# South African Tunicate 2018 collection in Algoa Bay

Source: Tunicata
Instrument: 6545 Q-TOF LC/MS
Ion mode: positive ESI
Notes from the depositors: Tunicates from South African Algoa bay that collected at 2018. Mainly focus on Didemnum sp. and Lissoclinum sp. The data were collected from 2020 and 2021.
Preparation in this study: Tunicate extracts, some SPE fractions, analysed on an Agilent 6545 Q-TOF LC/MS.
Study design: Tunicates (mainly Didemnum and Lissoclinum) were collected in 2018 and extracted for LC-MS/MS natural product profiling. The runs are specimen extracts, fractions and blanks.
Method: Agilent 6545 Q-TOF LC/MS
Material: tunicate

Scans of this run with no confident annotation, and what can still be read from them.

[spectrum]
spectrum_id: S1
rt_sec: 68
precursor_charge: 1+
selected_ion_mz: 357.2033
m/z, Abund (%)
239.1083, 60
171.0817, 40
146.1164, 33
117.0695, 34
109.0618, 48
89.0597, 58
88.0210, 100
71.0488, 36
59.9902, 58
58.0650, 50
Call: Ion formula C20H30NaO4+; adduct and structure open. A better scan would help confirm this. Much of the strong signal is not assigned to this ion.

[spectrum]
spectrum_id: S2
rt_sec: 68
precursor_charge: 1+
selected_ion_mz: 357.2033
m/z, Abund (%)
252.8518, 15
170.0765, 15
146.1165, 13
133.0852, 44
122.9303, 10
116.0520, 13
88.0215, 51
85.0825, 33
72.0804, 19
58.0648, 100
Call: Ion formula C20H30NaO4+; adduct and structure open. A better scan would help confirm this. Much of the strong signal is not assigned to this ion.

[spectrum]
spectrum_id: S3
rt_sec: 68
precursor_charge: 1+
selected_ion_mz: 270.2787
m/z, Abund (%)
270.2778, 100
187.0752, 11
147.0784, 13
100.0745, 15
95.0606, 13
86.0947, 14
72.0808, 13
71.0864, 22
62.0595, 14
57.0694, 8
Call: Tentative composition C17H36NO+. A better scan would help confirm this.

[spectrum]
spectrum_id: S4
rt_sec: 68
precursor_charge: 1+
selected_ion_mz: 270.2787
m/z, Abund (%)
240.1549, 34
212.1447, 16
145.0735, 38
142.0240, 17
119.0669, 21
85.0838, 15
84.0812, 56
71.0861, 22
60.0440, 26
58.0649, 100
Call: Tentative composition C17H36NO+. Estimated probability 0.68.
Annotated peaks: 84.0812 C5H10N+; 71.0861 C5H11+; 60.0440 C2H6NO+; 58.0649 C3H8N+

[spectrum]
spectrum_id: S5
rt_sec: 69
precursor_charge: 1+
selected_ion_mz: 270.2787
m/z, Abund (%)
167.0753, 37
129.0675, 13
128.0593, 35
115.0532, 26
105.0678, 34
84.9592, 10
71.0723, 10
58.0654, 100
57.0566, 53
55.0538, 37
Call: Likely formula C17H36NO ([M]+, ion C17H36NO+). A better scan would help confirm this. Estimated probability 0.83.
Annotated peaks: 58.0654 C3H8N+; 55.0538 C4H7+
Candidates for C17H36NO [M]+, with the chance of each: 0.24 dodecyl-[(E)-3-hydroxyprop-1-enyl]-dimethylazanium, CCCCCCCCCCCC[N+](C)(C)C=CCO; 0.09 dodecyl-dimethyl-(oxiran-2-ylmethyl)azanium, CCCCCCCCCCCC[N+](C)(C)CC1CO1; 0.03 dodecyl-dimethyl-(2-oxopropyl)azanium, CCCCCCCCCCCC[N+](C)(C)CC(C)=O; 0.64 something else

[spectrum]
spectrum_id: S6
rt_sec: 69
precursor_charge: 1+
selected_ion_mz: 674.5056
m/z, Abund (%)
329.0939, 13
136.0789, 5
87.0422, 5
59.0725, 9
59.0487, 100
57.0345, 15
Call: Likely PPG (11), CC(O)COC(C)COC(C)COC(C)COC(C)COC(C)COC(C)COC(C)COC(C)COC(C)COC(C)CO (C33H68O12, [M+NH4]+). A better scan would help confirm this. Estimated probability 0.77.
Annotated peaks: 59.0487 C3H7O+
Candidates for C33H68O12 [M+NH4]+, with the chance of each: 0.77 PPG (11), CC(O)COC(C)COC(C)COC(C)COC(C)COC(C)COC(C)COC(C)COC(C)COC(C)COC(C)CO; 0.23 something else

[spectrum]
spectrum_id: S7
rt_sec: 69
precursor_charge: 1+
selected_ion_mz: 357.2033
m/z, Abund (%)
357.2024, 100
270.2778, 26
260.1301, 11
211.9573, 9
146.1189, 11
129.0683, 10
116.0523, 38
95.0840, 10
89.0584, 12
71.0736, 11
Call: Ion formula C20H30NaO4+; adduct and structure open. A better scan would help confirm this.

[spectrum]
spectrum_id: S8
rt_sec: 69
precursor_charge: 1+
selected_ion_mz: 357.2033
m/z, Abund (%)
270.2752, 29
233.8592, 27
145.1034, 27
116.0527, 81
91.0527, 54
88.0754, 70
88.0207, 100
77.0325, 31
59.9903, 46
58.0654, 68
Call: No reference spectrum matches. Ranked ion formulas (unconfirmed): C18H33N2OS2+ (score 0.21, explains 55%). By mass alone: 88.0754 C4H10NO+, 58.0654 C3H8N+.

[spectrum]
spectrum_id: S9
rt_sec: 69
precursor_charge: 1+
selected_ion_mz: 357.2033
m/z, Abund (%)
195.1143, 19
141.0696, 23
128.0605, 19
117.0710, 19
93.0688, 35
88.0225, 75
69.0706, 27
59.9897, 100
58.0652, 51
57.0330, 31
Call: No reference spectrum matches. No confident formula. By mass alone: 141.0696 C11H9+, 69.0706 C5H9+, 58.0652 C3H8N+, 57.0330 C3H5O+.

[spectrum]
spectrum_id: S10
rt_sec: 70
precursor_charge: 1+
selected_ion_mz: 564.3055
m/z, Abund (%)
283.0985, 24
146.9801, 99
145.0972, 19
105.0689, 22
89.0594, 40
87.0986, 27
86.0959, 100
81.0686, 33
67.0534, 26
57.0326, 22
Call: Tentatively the lipid LPC 20:5 (C28H48NO7P, [M+Na]+). A better scan would help confirm this. Estimated probability 0.59.
Annotated peaks: 105.0689 C8H9+; 86.0959 C5H12N+; 67.0534 C5H7+; 57.0326 C3H5O+

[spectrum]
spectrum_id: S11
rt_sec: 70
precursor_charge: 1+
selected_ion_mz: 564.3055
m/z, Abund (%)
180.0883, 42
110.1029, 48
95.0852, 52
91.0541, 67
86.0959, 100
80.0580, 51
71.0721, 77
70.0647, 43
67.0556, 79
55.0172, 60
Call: Tentatively the lipid LPC 20:5 (C28H48NO7P, [M+Na]+). A better scan would help confirm this. Estimated probability 0.59.
Annotated peaks: 95.0852 C7H11+; 91.0541 C7H7+; 86.0959 C5H12N+; 70.0647 C4H8N+; 55.0172 C3H3O+

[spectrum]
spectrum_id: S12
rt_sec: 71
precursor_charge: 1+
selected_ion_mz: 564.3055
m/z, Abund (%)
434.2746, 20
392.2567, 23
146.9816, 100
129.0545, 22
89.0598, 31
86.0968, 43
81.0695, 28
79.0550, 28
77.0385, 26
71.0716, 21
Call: Tentatively the lipid LPC 20:5 (C28H48NO7P, [M+Na]+). A better scan would help confirm this. Estimated probability 0.59.
Annotated peaks: 146.9816 C2H5NaO4P+; 129.0545 C6H9O3+; 86.0968 C5H12N+; 81.0695 C6H9+; 79.0550 C6H7+; 77.0385 C6H5+

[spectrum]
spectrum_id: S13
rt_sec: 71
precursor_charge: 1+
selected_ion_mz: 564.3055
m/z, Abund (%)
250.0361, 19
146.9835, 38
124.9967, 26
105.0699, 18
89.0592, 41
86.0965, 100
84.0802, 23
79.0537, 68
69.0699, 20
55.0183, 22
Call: Tentatively the lipid LPC 20:5 (C28H48NO7P, [M+Na]+). Another ion of the same compound would help confirm this. Estimated probability 0.60.
Annotated peaks: 250.0361 C10H12NaO4P+•; 146.9835 C4H4O4P+; 105.0699 C8H9+; 86.0965 C5H12N+; 84.0802 C5H10N+; 79.0537 C6H7+; 69.0699 C5H9+; 55.0183 C3H3O+

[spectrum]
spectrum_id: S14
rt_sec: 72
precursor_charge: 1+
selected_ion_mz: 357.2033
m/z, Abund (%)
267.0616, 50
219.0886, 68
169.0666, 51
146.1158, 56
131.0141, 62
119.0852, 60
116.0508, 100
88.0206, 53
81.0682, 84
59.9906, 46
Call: Ion formula C20H30NaO4+; adduct and structure open. A better scan would help confirm this. Much of the strong signal is not assigned to this ion.

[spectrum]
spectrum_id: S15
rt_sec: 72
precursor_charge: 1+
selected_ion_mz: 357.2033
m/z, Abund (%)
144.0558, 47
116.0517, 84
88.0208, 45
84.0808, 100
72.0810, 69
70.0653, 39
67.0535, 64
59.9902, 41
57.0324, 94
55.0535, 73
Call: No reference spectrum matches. No confident formula. By mass alone: 84.0808 C5H10N+, 72.0810 C4H10N+, 70.0653 C4H8N+, 67.0535 C5H7+, 55.0535 C4H7+.

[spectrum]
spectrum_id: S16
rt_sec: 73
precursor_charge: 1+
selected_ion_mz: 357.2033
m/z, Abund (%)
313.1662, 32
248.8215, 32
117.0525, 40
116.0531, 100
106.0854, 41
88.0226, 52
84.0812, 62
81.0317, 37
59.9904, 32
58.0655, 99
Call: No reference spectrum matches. No confident formula. By mass alone: 106.0854 C4H12NO2+, 84.0812 C5H10N+, 58.0655 C3H8N+.

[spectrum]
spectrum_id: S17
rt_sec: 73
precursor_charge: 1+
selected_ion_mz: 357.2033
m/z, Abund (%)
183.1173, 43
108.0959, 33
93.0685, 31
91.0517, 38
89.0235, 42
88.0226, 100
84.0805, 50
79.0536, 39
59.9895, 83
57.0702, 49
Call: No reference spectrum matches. No confident formula. By mass alone: 84.0805 C5H10N+, 79.0536 C6H7+, 57.0702 C4H9+.

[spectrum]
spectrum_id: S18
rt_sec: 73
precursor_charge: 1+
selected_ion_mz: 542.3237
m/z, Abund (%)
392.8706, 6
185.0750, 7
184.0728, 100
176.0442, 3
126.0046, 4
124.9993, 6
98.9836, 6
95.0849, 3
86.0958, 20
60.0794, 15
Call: Ion formula C28H49NO7P+; adduct and structure open. Estimated probability 1.00.
Annotated peaks: 184.0728 C5H15NO4P+; 124.9993 C2H6O4P+; 98.9836 H4O4P+; 86.0958 C5H12N+

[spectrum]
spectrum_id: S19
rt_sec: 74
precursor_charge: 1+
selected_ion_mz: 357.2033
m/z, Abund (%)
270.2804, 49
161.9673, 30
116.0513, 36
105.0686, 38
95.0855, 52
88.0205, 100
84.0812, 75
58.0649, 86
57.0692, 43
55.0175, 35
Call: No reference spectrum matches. No confident formula. By mass alone: 95.0855 C7H11+, 84.0812 C5H10N+, 58.0649 C3H8N+, 57.0692 C4H9+, 55.0175 C3H3O+.

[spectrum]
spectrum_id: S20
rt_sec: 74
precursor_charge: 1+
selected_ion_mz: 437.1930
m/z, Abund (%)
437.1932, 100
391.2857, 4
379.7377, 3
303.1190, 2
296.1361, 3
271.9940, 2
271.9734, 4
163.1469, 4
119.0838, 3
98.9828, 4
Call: Tentative composition C24H30NaO6+. A better scan would help confirm this.

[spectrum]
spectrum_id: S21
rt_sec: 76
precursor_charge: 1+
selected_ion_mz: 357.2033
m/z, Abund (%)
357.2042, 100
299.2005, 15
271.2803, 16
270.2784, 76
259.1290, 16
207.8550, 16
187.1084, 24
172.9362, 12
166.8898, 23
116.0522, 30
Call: Tentative composition C20H30NaO4+. Much of the strong signal is not assigned to this ion.

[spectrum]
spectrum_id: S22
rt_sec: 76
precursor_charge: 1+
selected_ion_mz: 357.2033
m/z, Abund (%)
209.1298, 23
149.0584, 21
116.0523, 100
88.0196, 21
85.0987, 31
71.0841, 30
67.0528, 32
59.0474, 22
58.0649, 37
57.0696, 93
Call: Tentative composition C20H30NaO4+. A better scan would help confirm this. Much of the strong signal is not assigned to this ion.

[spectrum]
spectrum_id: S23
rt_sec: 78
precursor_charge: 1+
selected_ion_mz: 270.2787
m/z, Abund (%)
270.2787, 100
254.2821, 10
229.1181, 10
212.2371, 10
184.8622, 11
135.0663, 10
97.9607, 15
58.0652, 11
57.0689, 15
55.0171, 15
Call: Ion formula C17H36NO+; adduct and structure open. A better scan would help confirm this.

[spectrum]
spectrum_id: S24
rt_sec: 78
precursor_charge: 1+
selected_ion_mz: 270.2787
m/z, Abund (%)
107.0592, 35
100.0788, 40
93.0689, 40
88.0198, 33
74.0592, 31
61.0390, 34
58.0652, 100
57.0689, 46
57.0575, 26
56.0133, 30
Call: Likely formula C17H35NO ([M+H]+, ion C17H36NO+).

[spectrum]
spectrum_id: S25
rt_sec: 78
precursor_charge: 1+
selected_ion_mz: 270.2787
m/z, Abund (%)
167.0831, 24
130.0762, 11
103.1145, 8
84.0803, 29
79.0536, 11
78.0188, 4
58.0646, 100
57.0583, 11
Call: Tentative composition C17H36NO+. Estimated probability 0.82.
Annotated peaks: 84.0803 C5H10N+; 79.0536 C6H7+; 58.0646 C3H8N+

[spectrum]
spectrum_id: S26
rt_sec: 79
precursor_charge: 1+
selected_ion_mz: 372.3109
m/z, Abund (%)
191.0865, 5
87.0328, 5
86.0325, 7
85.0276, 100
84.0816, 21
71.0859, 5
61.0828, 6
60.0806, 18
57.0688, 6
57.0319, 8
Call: Ion formula C21H42NO4+; adduct and structure open. A better scan would help confirm this. Estimated probability 0.91.
Annotated peaks: 85.0276 C4H5O2+; 84.0816 C5H10N+; 71.0859 C5H11+; 60.0806 C3H10N+

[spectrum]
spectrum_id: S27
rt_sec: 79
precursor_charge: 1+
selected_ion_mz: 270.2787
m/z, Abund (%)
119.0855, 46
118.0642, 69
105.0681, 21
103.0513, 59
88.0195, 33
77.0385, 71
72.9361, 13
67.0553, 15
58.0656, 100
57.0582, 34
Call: Tentative composition C17H36NO+. A better scan would help confirm this.

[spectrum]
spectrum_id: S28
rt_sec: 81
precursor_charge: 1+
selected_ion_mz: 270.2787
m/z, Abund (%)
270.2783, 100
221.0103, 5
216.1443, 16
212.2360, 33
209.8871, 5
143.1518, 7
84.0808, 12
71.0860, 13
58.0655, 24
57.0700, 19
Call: Tentative composition C17H36NO+. Estimated probability 0.73.
Annotated peaks: 270.2783 C17H36NO+ (precursor); 212.2360 C14H30N+; 84.0808 C5H10N+; 71.0860 C5H11+; 58.0655 C3H8N+; 57.0700 C4H9+
Candidates for C17H35NO [M+H]+, with the chance of each: 0.15 4-(dodecylamino)pentan-2-one, CCCCCCCCCCCCNC(C)CC(C)=O; 0.85 something else

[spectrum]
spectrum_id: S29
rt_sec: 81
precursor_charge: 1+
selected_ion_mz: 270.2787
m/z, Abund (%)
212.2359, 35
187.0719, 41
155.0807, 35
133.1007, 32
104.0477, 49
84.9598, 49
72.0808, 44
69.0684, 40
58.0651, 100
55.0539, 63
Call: Tentative composition C17H36NO+.

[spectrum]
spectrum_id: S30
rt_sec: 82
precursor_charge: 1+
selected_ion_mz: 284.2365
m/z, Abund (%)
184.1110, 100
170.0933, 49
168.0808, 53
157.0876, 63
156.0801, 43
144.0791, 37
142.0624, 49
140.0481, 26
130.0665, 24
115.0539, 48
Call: Likely formula C20H29N ([M+H]+, ion C20H30N+). Much of the strong signal is not assigned to this ion.
